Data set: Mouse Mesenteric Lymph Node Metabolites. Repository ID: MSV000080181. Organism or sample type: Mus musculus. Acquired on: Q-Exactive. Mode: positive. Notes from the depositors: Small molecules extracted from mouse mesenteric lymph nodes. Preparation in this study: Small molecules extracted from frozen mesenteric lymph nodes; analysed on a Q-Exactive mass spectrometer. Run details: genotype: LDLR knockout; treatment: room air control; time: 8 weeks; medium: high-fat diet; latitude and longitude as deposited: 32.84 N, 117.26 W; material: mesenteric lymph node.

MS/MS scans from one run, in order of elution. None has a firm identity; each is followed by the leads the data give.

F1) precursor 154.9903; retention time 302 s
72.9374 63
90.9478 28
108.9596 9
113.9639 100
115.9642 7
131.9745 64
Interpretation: Reads as inorganic or metal-containing ion. Estimated probability 0.80.

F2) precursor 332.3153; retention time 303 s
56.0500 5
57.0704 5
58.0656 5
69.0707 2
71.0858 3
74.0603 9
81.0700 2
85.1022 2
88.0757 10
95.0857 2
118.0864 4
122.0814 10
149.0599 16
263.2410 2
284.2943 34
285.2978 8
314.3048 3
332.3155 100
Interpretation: Best ion formula, uncertain: C19H42NO3+. Estimated probability 0.82.
Chance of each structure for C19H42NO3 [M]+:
  CCCCCCCCCCCCCCC[N+](O)(CCO)CCO (in silico) 0.14
  other 0.86
Peak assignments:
  m/z 332.3155 precursor
  m/z 314.3048 C19H40NO2+
  m/z 284.2943 C18H38NO+
  m/z 122.0814 C4H12NO3+
  m/z 118.0864 C5H12NO2+
  m/z 95.0857 C7H11+
  m/z 88.0757 C4H10NO+
  m/z 85.1022 C6H13+
  m/z 81.0700 C6H9+
  m/z 74.0603 C3H8NO+
  m/z 71.0858 C5H11+
  m/z 69.0707 C5H9+
  m/z 58.0656 C3H8N+
  m/z 57.0704 C4H9+
  m/z 56.0500 C3H6N+

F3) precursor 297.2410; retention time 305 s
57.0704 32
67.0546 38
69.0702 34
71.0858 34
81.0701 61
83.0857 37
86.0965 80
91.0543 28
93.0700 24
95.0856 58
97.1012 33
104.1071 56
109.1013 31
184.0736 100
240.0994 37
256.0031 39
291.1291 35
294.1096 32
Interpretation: Low-mass fragments fit 109.1013 C8H13+, 104.1071 C5H14NO+, 97.1012 C7H13+, 95.0856 C7H11+, 93.0700 C7H9+, 91.0543 C7H7+, 86.0965 C5H12N+, 83.0857 C6H11+, 81.0701 C6H9+, 71.0858 C5H11+, 69.0702 C5H9+, 67.0546 C5H7+, 57.0704 C4H9+. Often a marker: 104.1071 (choline), 91.0543 (benzyl or tropylium); isomers are possible. No formula scored well. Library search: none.

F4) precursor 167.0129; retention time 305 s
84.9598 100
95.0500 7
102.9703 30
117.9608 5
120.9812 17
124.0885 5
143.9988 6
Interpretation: Reads as inorganic or metal-containing ion. Estimated probability 0.80.

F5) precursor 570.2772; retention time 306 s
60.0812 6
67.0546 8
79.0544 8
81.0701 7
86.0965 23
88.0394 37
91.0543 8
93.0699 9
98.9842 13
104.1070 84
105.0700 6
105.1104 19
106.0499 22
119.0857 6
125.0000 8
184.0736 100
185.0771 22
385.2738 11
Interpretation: Low-mass fragments fit 119.0857 C9H11+, 106.0499 C3H8NO3+, 105.0700 C8H9+, 104.1070 C5H14NO+, 93.0699 C7H9+, 91.0543 C7H7+, 88.0394 C3H6NO2+, 86.0965 C5H12N+, 81.0701 C6H9+, 79.0544 C6H7+, 67.0546 C5H7+, 60.0812 C3H10N+. Often a marker: 104.1070 (choline); isomers are possible. No formula scored well. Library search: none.

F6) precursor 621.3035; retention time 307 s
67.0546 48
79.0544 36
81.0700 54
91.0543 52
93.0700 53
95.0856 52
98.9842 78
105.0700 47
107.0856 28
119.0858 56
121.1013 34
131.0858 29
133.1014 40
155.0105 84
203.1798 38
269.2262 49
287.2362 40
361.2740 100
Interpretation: A weak lead: LPI 20:4, C29H49O12P, [M+H]+. Estimated probability 0.64.
Peak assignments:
  m/z 361.2740 C23H37O3+
  m/z 287.2362 C20H31O+
  m/z 269.2262 C20H29+
  m/z 203.1798 C15H23+
  m/z 155.0105 C3H8O5P+
  m/z 133.1014 C10H13+
  m/z 131.0858 C10H11+
  m/z 121.1013 C9H13+
  m/z 119.0858 C9H11+
  m/z 107.0856 C8H11+
  m/z 105.0700 C8H9+
  m/z 98.9842 H4O4P+
  m/z 95.0856 C7H11+
  m/z 93.0700 C7H9+
  m/z 91.0543 C7H7+
  m/z 81.0700 C6H9+
  m/z 79.0544 C6H7+
  m/z 67.0546 C5H7+

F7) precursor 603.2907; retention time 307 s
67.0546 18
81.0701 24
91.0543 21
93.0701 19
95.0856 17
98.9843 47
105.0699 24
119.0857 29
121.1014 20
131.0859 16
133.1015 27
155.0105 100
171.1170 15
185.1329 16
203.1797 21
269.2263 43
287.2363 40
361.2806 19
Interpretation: Best ion formula, uncertain: C29H48O11P+. Estimated probability 0.69.
Peak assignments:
  m/z 287.2363 C20H31O+
  m/z 269.2263 C20H29+
  m/z 203.1797 C15H23+
  m/z 185.1329 C14H17+
  m/z 171.1170 C13H15+
  m/z 155.0105 C3H8O5P+
  m/z 133.1015 C10H13+
  m/z 131.0859 C10H11+
  m/z 121.1014 C9H13+
  m/z 119.0857 C9H11+
  m/z 105.0699 C8H9+
  m/z 98.9843 H4O4P+
  m/z 95.0856 C7H11+
  m/z 93.0701 C7H9+
  m/z 91.0543 C7H7+
  m/z 81.0701 C6H9+
  m/z 67.0546 C5H7+

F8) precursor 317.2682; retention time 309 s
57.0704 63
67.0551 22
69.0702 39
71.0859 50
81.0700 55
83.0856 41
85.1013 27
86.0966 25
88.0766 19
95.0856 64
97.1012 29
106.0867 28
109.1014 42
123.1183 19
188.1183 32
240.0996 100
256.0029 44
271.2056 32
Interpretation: Low-mass fragments fit 109.1014 C8H13+, 106.0867 C4H12NO2+, 97.1012 C7H13+, 95.0856 C7H11+, 88.0766 C4H10NO+, 86.0966 C5H12N+, 85.1013 C6H13+, 83.0856 C6H11+, 81.0700 C6H9+, 71.0859 C5H11+, 69.0702 C5H9+, 67.0551 C5H7+, 57.0704 C4H9+. No formula scored well. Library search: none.
